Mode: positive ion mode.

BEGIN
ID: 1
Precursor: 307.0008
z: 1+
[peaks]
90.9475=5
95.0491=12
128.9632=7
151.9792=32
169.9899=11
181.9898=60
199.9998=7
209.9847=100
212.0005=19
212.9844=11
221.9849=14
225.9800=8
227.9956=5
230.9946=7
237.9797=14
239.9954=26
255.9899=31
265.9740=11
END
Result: Probably not a sample metabolite as such: iron adduct ion, FeC11H11N2O5+. Retention 2.2 min.

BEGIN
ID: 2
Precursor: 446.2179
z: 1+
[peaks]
83.0492=6 C5H7O+
85.0283=6 C4H5O2+
107.0855=4 C8H11+
111.0439=10 C6H7O2+
119.0855=100 C9H11+
129.0545=13 C6H9O3+
133.0646=28 C9H9O+
135.0803=16 C9H11O+
147.0651=22 C6H11O4+
149.0593=10 C9H9O2+
END
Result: Ion formula probably C24H32NO7+. Another ion of the same compound would help confirm this. Retention 4.4 min.

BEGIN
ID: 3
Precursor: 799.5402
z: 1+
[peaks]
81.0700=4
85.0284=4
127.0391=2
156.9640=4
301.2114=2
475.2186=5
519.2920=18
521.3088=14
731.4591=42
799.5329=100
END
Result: Small ions: 85.0284 C4H5O2+, 81.0700 C6H9+. No formula scored well. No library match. Retention 6.4 min.

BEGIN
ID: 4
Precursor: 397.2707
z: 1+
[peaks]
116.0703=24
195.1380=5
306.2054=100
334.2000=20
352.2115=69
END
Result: Small ions: 116.0703 C5H10NO2+. Ranked ion formulas (unconfirmed): C21H37N2O5+ (91% of fragment height). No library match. Retention 4.0 min.

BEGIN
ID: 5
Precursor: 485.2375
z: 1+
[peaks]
109.1008=5 C8H13+
111.0803=22 C7H11O+
149.0962=4 C10H13O+
161.1338=4
219.1744=100 C15H23O+
237.1846=15 C15H25O2+
END
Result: Likely formula C24H36O10 ([M+H]+, ion C24H37O10+). Retention 3.1 min.

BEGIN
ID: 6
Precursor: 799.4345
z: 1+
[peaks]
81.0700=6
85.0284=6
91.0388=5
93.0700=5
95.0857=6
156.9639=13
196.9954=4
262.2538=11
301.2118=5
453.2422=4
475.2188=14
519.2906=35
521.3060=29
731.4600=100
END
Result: Small ions: 95.0857 C7H11+, 85.0284 C4H5O2+, 81.0700 C6H9+. No formula scored well. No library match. Retention 6.3 min.

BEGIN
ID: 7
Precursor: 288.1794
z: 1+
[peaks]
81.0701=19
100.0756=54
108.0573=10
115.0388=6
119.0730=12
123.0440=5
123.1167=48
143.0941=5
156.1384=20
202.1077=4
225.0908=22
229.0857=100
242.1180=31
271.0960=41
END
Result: Losses from the precursor: C5H8O4 to 156.1384. Small ions: 156.1384 C9H18NO+, 123.1167 C9H15+, 115.0388 C5H7O3+, 100.0756 C5H10NO+, 81.0701 C6H9+. No formula scored well. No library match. Retention 2.9 min.

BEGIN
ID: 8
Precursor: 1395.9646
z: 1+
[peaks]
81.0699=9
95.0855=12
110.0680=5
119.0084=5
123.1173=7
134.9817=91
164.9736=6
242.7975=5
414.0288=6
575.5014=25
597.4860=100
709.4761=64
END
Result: Ion formula probably C76H142NaO16P2+. Another ion of the same compound would help confirm this. Much of the strong signal is not assigned to this ion. Retention 5.7 min.

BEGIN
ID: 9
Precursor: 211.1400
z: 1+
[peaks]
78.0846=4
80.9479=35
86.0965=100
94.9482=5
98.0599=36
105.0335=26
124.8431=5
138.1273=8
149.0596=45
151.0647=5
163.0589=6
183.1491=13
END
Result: Small ions: 138.1273 C9H16N+, 86.0965 C5H12N+. No formula scored well. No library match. Retention 2.9 min.

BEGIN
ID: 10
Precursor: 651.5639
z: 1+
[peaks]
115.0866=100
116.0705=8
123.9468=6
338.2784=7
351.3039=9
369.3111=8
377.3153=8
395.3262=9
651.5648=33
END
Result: Small ions: 116.0705 C5H10NO2+, 115.0866 C5H11N2O+. Ranked ion formulas (unconfirmed): C39H75N2O5+ (83% of fragment height). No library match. Retention 6.5 min.

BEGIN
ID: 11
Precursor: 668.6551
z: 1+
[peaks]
81.0699=5 C6H9+
95.0854=10 C7H11+
264.2680=53 C18H34N+
265.2519=9 C18H33O+
282.2788=68 C18H36NO+
283.2628=5 C18H35O2+
300.2891=49 C18H38NO2+
311.2956=5 C20H39O2+
368.3874=19 C24H50NO+
400.9545=5
410.1973=4
511.2584=6
632.6335=9 C42H82NO2+
650.6445=100 C42H84NO3+
668.6484=9 C42H86NO4+ (precursor)
END
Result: Likely the lipid Cer 42:0;O3 (C42H85NO4, [M+H]+). Retention 6.2 min.

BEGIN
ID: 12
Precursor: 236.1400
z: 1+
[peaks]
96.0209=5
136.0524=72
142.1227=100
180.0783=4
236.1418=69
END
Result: Small ions: 142.1227 C8H16NO+. Ranked ion formulas (unconfirmed): C12H18N3O2+ (74% of fragment height). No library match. Retention 3.4 min.

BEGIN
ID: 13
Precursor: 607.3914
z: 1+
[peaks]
327.0783=28 C18H16O4P+
383.1405=37 C22H24O4P+
439.2036=39 C26H32O4P+
495.2652=100 C30H40O4P+
551.3274=42 C34H48O4P+
END
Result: Likely formula C38H55O4P ([M+H]+, ion C38H56O4P+). Retention 6.7 min.
Chance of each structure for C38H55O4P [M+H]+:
  CC(C)(C)c1ccc(OP(=O)(Oc2ccc(C(C)(C)C)cc2C(C)(C)C)Oc2ccc(C(C)(C)C)cc2C(C)(C)C)cc1 (in silico): 16%
  (2-tert-butylphenyl) bis(2,4-ditert-butylphenyl) phosphate, CC(C)(C)c1ccc(OP(=O)(Oc2ccccc2C(C)(C)C)Oc2ccc(C(C)(C)C)cc2C(C)(C)C)c(C(C)(C)C)c1: 4%
  not listed: 80%

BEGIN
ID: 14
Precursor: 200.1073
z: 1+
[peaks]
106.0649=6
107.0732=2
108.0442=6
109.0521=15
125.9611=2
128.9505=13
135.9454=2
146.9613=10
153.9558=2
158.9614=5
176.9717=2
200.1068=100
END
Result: Likely formula C13H13NO ([M+H]+, ion C13H14NO+). Retention 4.3 min.

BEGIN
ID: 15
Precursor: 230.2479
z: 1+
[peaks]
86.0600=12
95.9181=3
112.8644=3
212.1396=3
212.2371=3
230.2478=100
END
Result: Composition C14H32NO+; not identified further. Retention 4.4 min.

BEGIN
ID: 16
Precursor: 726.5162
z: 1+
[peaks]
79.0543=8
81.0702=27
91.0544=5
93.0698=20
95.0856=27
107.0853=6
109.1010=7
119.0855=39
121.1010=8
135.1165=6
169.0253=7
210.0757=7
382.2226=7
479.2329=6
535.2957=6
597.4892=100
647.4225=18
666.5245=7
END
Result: Ranked ion formulas (unconfirmed): C40H72NO10+ (80% of fragment height). Assuming C40H72NO10+: fragment formulas: 597.4892 C39H65O4+, 382.2226 C20H32NO6+, 210.0757 C10H12NO4+, 135.1165 C10H15+, 121.1010 C9H13+, 119.0855 C9H11+, 109.1010 C8H13+, 107.0853 C8H11+, 95.0856 C7H11+, 93.0698 C7H9+, 91.0544 C7H7+, 81.0702 C6H9+, 79.0543 C6H7+. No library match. Retention 6.6 min.

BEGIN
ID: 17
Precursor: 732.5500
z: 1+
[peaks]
81.0700=16 C6H9+
83.0857=5 C6H11+
85.1014=7 C6H13+
93.0700=5 C7H9+
95.0856=21 C7H11+
97.1010=4 C7H13+
109.1012=8 C8H13+
134.9821=6
156.9638=6
169.0260=12 C4H10O5P+
313.2735=5 C19H37O3+
575.5034=100 C37H67O4+
603.5314=9
620.4719=6
END
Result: Likely formula C40H75O8P ([M+NH4]+, ion C40H79NO8P+). Likely class: Glycerophospholipids. Retention 6.0 min.
Chance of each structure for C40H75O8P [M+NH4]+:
  CCCCCC=CCC=CCCCCCCCC(=O)OC(COC(=O)CCCCCCCCCCCCCCC)COP(=O)(O)OCCC: 30%
  CCCCCC=CCC=CCCCCCCCCCC(=O)OC(COC(=O)CCCCCCCCCCCCCCC)COP(=O)(O)OC: 15%
  CCCCCCCCC=CCCCCCCCC(=O)OCC(COP(=O)(O)OC)OC(=O)CCCCCCCC=CCCCCCCCC: 12%
  not listed: 43%

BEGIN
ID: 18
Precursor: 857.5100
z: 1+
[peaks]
81.0701=7 C6H9+
95.0854=7 C7H11+
184.0734=6
203.0523=4 C6H12NaO6+
265.0087=5 C6H11NaO8P+
283.0183=100 C6H13NaO9P+
575.5041=11 C37H67O4+
597.4847=5
857.5162=10 C43H79NaO13P+ (precursor)
END
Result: Ion formula probably C43H79NaO13P+. This scan alone may not settle the call. Retention 5.5 min.

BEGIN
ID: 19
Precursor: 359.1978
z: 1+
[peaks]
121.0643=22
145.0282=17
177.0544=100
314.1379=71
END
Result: Ranked ion formulas (unconfirmed): C20H27N2O4+ (83% of fragment height). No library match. Retention 3.2 min.

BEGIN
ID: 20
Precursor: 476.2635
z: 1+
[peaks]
117.0698=32 C9H9+
119.0854=100 C9H11+
133.0646=10 C9H9O+
135.0803=44 C9H11O+
151.0753=10 C9H11O2+
267.1365=7
431.2050=7 C24H31O7+
END
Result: Ion formula probably C26H38NO7+. Retention 3.9 min.

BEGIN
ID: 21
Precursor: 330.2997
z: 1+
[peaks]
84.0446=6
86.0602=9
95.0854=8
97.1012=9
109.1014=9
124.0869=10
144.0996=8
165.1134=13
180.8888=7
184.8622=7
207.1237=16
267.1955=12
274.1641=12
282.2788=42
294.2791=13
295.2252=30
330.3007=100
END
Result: Composition C19H40NO3+; not identified further. Retention 5.1 min.

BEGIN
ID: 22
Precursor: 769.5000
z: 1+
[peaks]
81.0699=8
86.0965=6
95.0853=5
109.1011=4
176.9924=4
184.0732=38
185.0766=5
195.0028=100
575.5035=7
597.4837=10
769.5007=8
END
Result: Small ions: 86.0965 C5H12N+, 81.0699 C6H9+. No formula scored well. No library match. Retention 5.5 min.

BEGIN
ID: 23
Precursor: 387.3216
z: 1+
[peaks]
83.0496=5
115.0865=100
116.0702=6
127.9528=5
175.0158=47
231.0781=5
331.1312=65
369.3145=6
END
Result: [M+H]+ of C21H42N2O4; a weak lead is 3-hydroxyhexadecanoyl ornithine, CCCCCCCCCCCCCC(O)CC(=O)NC(CCCN)C(=O)O or something close to it. Much of the strong signal is not assigned to this ion. Retention 4.8 min.

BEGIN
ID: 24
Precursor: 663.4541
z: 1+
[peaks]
79.1037=5
169.9669=5
269.1032=6
327.0772=55 C18H16O4P+
383.1411=77 C22H24O4P+
439.2036=98 C26H32O4P+
495.2660=100 C30H40O4P+
551.3311=83
607.3903=36 C38H56O4P+
END
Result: Likely Tris(2,4-di-tert-butylphenyl)phosphate, CC(C)(C)c1ccc(OP(=O)(Oc2ccc(C(C)(C)C)cc2C(C)(C)C)Oc2ccc(C(C)(C)C)cc2C(C)(C)C)c(C(C)(C)C)c1 or a close isomer (C42H63O4P, [M+H]+). Likely class: Organic phosphoric acids and derivatives. Retention 5.8 min.
Chance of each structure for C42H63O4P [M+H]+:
  Tris(2,4-di-tert-butylphenyl)phosphate, CC(C)(C)c1ccc(OP(=O)(Oc2ccc(C(C)(C)C)cc2C(C)(C)C)Oc2ccc(C(C)(C)C)cc2C(C)(C)C)c(C(C)(C)C)c1: 40%
  tris(3,5-ditert-butylphenyl) phosphate, CC(C)(C)c1cc(OP(=O)(Oc2cc(C(C)(C)C)cc(C(C)(C)C)c2)Oc2cc(C(C)(C)C)cc(C(C)(C)C)c2)cc(C(C)(C)C)c1: 5%
  tris[2-(2,4,4-trimethylpentan-2-yl)phenyl] phosphate, CC(C)(C)CC(C)(C)c1ccccc1OP(=O)(Oc1ccccc1C(C)(C)CC(C)(C)C)Oc1ccccc1C(C)(C)CC(C)(C)C: 5%
  not listed: 50%

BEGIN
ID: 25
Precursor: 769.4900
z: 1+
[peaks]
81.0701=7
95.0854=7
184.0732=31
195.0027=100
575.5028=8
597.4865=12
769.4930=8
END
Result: Small ions: 95.0854 C7H11+, 81.0701 C6H9+. No formula scored well. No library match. Retention 5.5 min.

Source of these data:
Source: Zea mays, Bacillus subtilis
MS platform: Q-Exactive
Preparation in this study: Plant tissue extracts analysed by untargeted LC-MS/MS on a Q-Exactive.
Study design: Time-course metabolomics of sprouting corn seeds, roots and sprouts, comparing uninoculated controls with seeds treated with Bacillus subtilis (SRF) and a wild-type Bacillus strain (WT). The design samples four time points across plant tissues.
Time: time point T3
Material: root
Title: Corn Time Laps II
Accession: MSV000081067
